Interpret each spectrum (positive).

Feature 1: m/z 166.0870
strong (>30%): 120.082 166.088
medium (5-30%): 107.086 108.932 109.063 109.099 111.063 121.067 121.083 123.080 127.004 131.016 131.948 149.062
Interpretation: Precursor loses CH3NO to 121.067, CH2O2 to 120.082. Candidate ion formulas, none certain: C9H12NO2+ (score 0.62, explains 27%). Top candidate: [M+H]+ of C9H11NO2. Under C9H12NO2+: fragment formulas: 123.080 C8H11O+, 120.082 C8H10N+, 107.086 C8H11+. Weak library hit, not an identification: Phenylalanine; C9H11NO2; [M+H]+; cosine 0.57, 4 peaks. Elutes at 0.8 min.

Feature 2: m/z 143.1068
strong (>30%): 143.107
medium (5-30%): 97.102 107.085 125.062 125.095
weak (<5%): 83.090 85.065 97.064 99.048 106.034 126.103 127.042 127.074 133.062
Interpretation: Likely formula C8H14O2 ([M+H]+, ion C8H15O2+). A better scan would help confirm this. Elutes at 0.8 min.
Fragment ions: 143.107: C8H15O2+ (precursor) | 125.095: C8H13O+ | 107.085: C8H11+ | 97.102: C7H13+ | 85.065: C5H9O+

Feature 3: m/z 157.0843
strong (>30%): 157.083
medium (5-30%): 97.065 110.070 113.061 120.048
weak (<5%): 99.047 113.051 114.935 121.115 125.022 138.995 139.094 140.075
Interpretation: Precursor loses C2H4O2 to 97.065. Low-mass fragments fit 113.061 C6H9O2+. Elutes at 0.8 min.

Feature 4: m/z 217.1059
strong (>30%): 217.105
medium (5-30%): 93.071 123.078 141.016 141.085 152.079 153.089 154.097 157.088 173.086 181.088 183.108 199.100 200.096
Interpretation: Low-mass fragments fit 93.071 C7H9+. Elutes at 0.8 min.

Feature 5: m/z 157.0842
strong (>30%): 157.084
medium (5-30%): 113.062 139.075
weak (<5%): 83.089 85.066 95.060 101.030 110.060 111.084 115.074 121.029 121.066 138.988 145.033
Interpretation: Tentative composition C6H14NaO3+. A better scan would help confirm this. Elutes at 0.9 min.

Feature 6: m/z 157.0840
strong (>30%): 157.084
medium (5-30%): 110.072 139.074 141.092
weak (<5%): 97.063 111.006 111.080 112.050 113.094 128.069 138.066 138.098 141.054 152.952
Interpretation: Tentative composition C6H14NaO3+. A better scan would help confirm this. Elutes at 0.9 min.

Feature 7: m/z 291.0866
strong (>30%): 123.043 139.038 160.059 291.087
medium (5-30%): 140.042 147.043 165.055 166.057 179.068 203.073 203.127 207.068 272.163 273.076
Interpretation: Composition C15H15O6+; not identified further. Elutes at 0.9 min.

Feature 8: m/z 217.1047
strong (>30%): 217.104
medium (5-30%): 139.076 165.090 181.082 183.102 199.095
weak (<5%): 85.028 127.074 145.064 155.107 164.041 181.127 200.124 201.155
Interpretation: Tentative composition C6H13N6O3+. Elutes at 0.9 min.

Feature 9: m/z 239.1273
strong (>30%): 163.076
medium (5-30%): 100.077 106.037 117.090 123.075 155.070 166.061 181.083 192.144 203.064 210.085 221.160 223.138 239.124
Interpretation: Likely formula C13H18O4 ([M+H]+, ion C13H19O4+). Elutes at 0.9 min.

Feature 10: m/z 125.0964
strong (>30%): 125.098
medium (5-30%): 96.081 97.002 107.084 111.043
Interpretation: Likely formula C8H12O ([M+H]+, ion C8H13O+). Elutes at 1.0 min.

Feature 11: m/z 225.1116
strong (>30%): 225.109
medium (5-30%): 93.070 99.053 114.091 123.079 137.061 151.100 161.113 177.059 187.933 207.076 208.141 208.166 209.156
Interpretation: Precursor loses C5H8O4 to 93.070. Low-mass fragments fit 93.070 C7H9+. Elutes at 1.0 min.

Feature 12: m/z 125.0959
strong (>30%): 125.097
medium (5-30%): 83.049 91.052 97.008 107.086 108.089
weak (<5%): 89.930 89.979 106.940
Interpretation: Likely formula C8H12O ([M+H]+, ion C8H13O+). A better scan would help confirm this. Elutes at 1.0 min.
Fragment ions: 125.097: C8H13O+ (precursor) | 107.086: C8H11+ | 83.049: C5H7O+
Structure candidates for C8H12O [M+H]+, most likely first: 2,3-Dimethyl-2-cyclohexen-1-one, CC1=C(C)C(=O)CCC1 (12%) | 2-ethenyl-6-methylideneoxane, C=CC1CCCC(=C)O1 (4%) | other (84%)

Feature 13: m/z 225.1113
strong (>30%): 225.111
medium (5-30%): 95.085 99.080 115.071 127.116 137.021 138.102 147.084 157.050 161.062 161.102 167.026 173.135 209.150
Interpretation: Tentative composition C12H17O4+. Elutes at 1.1 min.

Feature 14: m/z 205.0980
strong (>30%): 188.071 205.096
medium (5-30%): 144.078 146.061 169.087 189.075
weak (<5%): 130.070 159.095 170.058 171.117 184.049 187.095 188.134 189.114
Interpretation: Likely formula C11H12N2O2 ([M+H]+, ion C11H13N2O2+). A better scan would help confirm this. Elutes at 1.1 min.
Fragment ions: 205.096: C11H13N2O2+ (precursor) | 188.071: C11H10NO2+ | 146.061: C9H8NO+
Structure candidates for C11H12N2O2 [M+H]+, most likely first: 2-(1H-indol-3-ylmethylamino)acetic acid, O=C(O)CNCc1c[nH]c2ccccc12 (12%) | Tryptophan, NC(Cc1c[nH]c2ccccc12)C(=O)O (3%) | other (85%)

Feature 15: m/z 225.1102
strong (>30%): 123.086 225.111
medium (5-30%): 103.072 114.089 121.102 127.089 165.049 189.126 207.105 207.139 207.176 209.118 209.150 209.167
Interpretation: Tentative composition C10H18NaO4+. A better scan would help confirm this. Elutes at 1.1 min.

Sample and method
Study organism: Homo sapiens
Acquired on: maXis
Preparation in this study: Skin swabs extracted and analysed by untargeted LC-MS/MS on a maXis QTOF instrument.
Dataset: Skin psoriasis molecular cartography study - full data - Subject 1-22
Tags: Skin, Psoriasis
